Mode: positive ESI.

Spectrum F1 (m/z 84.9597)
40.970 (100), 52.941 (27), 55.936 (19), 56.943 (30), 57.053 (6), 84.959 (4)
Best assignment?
Reads as inorganic or metal-containing ion.

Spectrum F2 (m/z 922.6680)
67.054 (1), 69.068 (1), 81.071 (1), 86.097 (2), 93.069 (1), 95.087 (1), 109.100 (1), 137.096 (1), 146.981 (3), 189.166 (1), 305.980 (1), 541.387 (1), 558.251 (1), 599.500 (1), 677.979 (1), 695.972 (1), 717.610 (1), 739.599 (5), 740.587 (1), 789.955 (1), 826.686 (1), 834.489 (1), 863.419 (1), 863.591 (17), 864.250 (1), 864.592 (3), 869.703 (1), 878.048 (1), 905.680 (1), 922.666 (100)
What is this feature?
Best ion formula, uncertain: C54H94NNaO7P+.
Assigned peaks: 922.666: precursor; 863.591: C51H85NaO7P+; 146.981: C2H5NaO4P+; 137.096: C9H13O+; 109.100: C8H13+; 95.087: C7H11+; 93.069: C7H9+; 86.097: C5H12N+; 81.071: C6H9+; 67.054: C5H7+

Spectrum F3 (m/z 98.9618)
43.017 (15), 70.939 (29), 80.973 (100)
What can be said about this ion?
Reads as inorganic or metal-containing ion.

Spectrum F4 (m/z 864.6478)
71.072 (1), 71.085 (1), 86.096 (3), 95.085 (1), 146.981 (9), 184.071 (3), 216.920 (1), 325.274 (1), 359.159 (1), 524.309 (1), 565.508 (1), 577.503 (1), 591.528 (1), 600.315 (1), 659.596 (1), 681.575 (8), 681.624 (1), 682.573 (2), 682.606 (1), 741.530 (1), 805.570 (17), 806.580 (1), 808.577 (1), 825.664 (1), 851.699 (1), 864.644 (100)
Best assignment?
Ion C48H92NNaO8P+, likely [M+Na]+ of C48H92NO8P; structure open. Class: Glycerophospholipids.
Assigned peaks: 864.644: precursor; 805.570: C45H83NaO8P+; 524.309: C26H48NNaO6P+; 325.274: C20H37O3+; 146.981: C2H5NaO4P+; 95.085: C7H11+; 86.096: C5H12N+

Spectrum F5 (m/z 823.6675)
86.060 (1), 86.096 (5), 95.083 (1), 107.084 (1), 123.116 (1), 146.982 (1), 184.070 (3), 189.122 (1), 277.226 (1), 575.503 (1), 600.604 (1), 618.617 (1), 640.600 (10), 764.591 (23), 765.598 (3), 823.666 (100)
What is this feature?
Ion C46H93N2NaO6P+, likely [M+Na]+ of C46H93N2O6P; structure open. Class: Sphingolipids.
Assigned peaks: 823.666: precursor; 764.591: C43H84NNaO6P+; 86.096: C5H12N+; 86.060: C4H8NO+

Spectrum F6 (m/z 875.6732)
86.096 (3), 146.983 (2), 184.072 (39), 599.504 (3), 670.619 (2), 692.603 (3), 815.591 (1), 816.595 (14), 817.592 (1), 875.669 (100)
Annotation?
Neutral losses: C3H9N to 816.595. Fragments with one fitting formula: 86.096 C5H12N+.

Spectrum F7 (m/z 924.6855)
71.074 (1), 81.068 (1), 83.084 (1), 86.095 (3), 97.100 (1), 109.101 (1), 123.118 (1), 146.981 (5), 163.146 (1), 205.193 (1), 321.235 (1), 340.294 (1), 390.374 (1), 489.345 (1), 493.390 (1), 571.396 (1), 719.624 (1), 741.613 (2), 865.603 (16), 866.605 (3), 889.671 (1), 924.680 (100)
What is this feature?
Fragments with one fitting formula: 123.118 C9H15+, 109.101 C8H13+, 97.100 C7H13+, 86.095 C5H12N+, 83.084 C6H11+. Commonly read as 86.095 (leucine or isoleucine immonium), though other structures fit.

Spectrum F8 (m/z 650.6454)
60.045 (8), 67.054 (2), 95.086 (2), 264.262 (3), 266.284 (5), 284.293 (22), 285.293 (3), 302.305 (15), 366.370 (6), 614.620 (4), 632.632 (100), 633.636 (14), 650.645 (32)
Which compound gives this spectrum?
A weak lead: Cer 42:1;O2, C42H83NO3, [M+H]+.
Assigned peaks: 650.645: precursor; 632.632: C42H82NO2+; 614.620: C42H80NO+; 366.370: C24H48NO+; 302.305: C18H40NO2+; 284.293: C18H38NO+; 266.284: C18H36N+; 60.045: C2H6NO+

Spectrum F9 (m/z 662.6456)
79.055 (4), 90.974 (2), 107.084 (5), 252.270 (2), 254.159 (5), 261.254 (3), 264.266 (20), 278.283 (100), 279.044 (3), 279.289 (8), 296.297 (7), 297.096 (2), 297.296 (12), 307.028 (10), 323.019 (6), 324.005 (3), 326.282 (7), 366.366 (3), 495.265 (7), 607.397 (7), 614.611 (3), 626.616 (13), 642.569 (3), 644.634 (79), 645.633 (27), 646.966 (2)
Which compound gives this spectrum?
Formula candidates: C43H84NO3+ (46% of fragment height). If right, neutral C43H83NO3, [M+H]+. Assuming C43H84NO3+: fragments: 644.634 C43H82NO2+, 326.282 C23H36N+, 296.297 C19H38NO+, 278.283 C19H36N+, 107.084 C8H11+, 79.055 C6H7+. Neutral losses: H2O to 644.634.

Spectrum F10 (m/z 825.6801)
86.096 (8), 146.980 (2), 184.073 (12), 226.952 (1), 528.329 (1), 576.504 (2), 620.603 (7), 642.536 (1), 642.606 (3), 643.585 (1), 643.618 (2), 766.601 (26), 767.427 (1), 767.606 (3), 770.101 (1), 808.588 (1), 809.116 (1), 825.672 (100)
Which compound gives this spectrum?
Neutral losses: C3H9N to 766.601. Fragments with one fitting formula: 86.096 C5H12N+.

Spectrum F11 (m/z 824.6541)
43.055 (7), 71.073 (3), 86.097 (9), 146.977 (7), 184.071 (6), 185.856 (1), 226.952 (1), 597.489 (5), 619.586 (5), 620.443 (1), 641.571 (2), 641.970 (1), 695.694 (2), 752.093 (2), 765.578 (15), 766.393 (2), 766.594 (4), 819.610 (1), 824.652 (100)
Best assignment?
Neutral losses: C3H9N to 765.578. Fragments with one fitting formula: 86.097 C5H12N+, 43.055 C3H7+.

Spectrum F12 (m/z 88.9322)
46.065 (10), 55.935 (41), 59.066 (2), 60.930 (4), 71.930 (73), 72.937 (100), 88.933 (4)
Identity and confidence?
Reads as inorganic or metal-containing ion.

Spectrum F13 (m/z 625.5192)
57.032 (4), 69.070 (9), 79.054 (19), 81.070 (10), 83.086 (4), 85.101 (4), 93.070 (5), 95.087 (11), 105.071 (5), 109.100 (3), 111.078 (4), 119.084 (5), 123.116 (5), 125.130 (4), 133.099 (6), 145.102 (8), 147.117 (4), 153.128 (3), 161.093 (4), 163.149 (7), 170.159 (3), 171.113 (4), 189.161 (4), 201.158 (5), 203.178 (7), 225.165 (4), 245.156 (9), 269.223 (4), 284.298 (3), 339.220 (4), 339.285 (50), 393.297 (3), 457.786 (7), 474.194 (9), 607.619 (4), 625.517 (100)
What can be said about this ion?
Fragments with one fitting formula: 163.149 C12H19+, 147.117 C11H15+, 145.102 C11H13+, 93.070 C7H9+, 85.101 C6H13+, 83.086 C6H11+, 81.070 C6H9+, 69.070 C5H9+.

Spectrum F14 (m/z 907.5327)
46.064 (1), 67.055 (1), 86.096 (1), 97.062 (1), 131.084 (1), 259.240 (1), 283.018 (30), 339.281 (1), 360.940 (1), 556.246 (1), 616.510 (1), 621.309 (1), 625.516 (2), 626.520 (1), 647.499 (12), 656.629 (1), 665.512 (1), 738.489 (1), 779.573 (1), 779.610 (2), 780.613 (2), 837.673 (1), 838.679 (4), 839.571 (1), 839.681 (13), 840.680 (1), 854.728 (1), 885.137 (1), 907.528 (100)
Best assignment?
Likely the lipid PI 38:5 (C47H81O13P, [M+Na]+).
Assigned peaks: 907.528: precursor; 283.018: C6H13NaO9P+

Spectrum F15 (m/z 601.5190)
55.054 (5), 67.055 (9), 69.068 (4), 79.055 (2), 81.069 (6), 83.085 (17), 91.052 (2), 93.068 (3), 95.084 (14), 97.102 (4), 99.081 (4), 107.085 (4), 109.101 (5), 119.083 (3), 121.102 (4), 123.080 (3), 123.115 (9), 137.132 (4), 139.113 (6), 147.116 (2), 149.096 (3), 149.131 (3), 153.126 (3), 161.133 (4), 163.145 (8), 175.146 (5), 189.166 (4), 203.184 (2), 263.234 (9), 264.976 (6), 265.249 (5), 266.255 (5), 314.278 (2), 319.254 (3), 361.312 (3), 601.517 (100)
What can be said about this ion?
Best ion formula, uncertain: C39H69O4+.
Assigned peaks: 601.517: precursor; 263.234: C18H31O+; 161.133: C12H17+; 153.126: C10H17O+; 149.096: C10H13O+; 147.116: C11H15+; 137.132: C10H17+; 123.115: C9H15+; 123.080: C8H11O+; 121.102: C9H13+; 109.101: C8H13+; 107.085: C8H11+; 99.081: C6H11O+; 97.102: C7H13+; 95.084: C7H11+; 83.085: C6H11+; 81.069: C6H9+; 79.055: C6H7+; 67.055: C5H7+; 55.054: C4H7+

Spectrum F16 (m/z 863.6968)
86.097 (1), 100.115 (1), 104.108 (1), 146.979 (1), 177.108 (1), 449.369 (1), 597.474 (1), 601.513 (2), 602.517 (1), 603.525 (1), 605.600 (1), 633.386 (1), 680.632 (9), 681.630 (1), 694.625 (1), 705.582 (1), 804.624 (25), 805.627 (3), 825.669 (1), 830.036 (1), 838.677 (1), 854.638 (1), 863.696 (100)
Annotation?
Ion C49H97N2NaO6P+, likely [M+Na]+ of C49H97N2O6P; structure open. Class: Sphingolipids. A better scan would help confirm this.
Assigned peaks: 863.696: precursor; 804.624: C46H88NNaO6P+

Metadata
Organism: Homo sapiens
MS platform: 6545 Q-TOF LC/MS
Title: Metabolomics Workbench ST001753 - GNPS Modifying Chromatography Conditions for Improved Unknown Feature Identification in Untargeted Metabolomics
